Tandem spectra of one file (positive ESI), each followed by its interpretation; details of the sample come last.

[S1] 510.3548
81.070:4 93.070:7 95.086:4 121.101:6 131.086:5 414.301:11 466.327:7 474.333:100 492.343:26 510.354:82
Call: Tentative composition C27H48N3O6+. Retention time: 3.6 min.
Annotated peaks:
  510.354 C27H48N3O6+ precursor
  492.343 C27H46N3O5+ (loss of H2O)
  474.333 C27H44N3O4+ (loss of 2 H2O)
  466.327 C25H44N3O5+ (loss of C2H4O)
  414.301 C26H40NO3+ (loss of CH8N2O3)
  131.086 C10H11+
  121.101 C9H13+
  95.086 C7H11+
  93.070 C7H9+
  81.070 C6H9+

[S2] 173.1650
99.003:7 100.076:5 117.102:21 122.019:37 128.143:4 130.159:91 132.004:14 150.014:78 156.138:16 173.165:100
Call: Tentatively 1,1-dibutylurea, CCCCN(CCCC)C(N)=O (C9H20N2O, [M+H]+). Retention time: 3.6 min.

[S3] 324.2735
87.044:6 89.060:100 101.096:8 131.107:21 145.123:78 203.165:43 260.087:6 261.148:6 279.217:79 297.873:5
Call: Mass differences fit C2H7N to 279.217. Fragments with one fitting formula: 89.060 C4H9O2+, 87.044 C4H7O2+. Retention time: 3.6 min.

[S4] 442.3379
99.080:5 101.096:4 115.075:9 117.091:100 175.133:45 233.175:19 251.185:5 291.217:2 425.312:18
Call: Likely PPG (7), CC(O)COC(C)COC(C)COC(C)COC(C)COC(C)COC(C)CO (C21H44O8, [M+NH4]+). Class: Organooxygen compounds. Retention time: 3.6 min.
Annotated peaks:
  425.312 C21H45O8+ (loss of NH3)
  251.185 C12H27O5+ (loss of C9H21NO3)
  233.175 C12H25O4+
  175.133 C9H19O3+
  117.091 C6H13O2+
  115.075 C6H11O2+
  99.080 C6H11O+
Chance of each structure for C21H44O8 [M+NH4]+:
  PPG (7), CC(O)COC(C)COC(C)COC(C)COC(C)COC(C)COC(C)CO: 0.76
  CC(O)COCC(C)OCC(C)OCC(C)OCC(C)OCC(C)OCC(C)O: 0.04
  none of these: 0.20

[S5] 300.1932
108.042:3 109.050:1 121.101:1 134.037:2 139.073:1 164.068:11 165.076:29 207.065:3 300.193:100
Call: Tentative composition C17H27NNaO2+. Retention time: 3.5 min.
Annotated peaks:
  300.193 C17H27NNaO2+ precursor
  164.068 C7H11NNaO2+ (loss of C10H16)
  139.073 C6H12NaO2+ (loss of C11H15N)
  108.042 C4H7NNaO+ (loss of C13H20O)

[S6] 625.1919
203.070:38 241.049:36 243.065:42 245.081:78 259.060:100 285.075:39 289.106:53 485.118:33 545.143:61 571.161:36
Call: Tentative composition C32H33O13+. Retention time: 3.6 min.
Annotated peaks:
  571.161 C32H27O10+ (loss of 3 H2O)
  545.143 C30H25O10+ (loss of C2H8O3)
  289.106 C16H17O5+
  285.075 C16H13O5+
  259.060 C14H11O5+
  245.081 C14H13O4+
  243.065 C14H11O4+
  241.049 C14H9O4+
  203.070 C12H11O3+
Chance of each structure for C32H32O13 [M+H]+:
  COC(=O)C12OC3=CCC(c4ccc5c(c4O)C(O)=C4C(=O)CC(C)C(O)C4(C(=O)OC)O5)C=C3C(O)=C1C(=O)CC(C)C2O: 0.21
  COC(=O)C12OC3=CCC(c4ccc5c(c4O)C(=O)C4=C(O)CC(C)C(O)C4(C(=O)OC)O5)C=C3C(=O)C1=C(O)CC(C)C2O: 0.05
  none of these: 0.74

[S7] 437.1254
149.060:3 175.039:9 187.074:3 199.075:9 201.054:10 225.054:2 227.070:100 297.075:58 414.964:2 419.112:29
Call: Ranked ion formulas (unconfirmed): C24H21O8+ 0.67; C25H17N4O4+ 0.24. Assuming C24H21O8+: assigned ions: 419.112 C24H19O7+, 297.075 C17H13O5+, 227.070 C14H11O3+, 201.054 C12H9O3+, 199.075 C13H11O2+, 175.039 C10H7O3+. Retention time: 3.6 min.

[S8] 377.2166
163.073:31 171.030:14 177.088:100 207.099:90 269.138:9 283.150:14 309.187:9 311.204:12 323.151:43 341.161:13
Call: Likely COCN(CO)c1nc(N(COC)COC)nc(N(COC)COC)n1 (C14H28N6O6, [M+H]+). Class: Organonitrogen compounds. Retention time: 3.5 min.
Annotated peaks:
  311.204 C10H27N6O5+ (loss of C4H2O)
  309.187 C10H25N6O5+ (loss of C4H4O)
  283.150 C11H19N6O3+ (loss of C3H10O3)
  207.099 C8H11N6O+ (loss of C6H18O5)
  163.073 C6H7N6+
Chance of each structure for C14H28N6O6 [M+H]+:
  COCN(CO)c1nc(N(COC)COC)nc(N(COC)COC)n1: 0.89
  none of these: 0.11

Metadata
Source: Amycolatopsis
Acquired on: Q-Exactive
Preparation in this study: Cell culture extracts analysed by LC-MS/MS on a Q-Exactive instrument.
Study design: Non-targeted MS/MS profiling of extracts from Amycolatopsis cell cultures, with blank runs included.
Run details: method: Q-Exactive LC-MS/MS; material: cell culture extract
Data set: Amycolatopsis Extracts
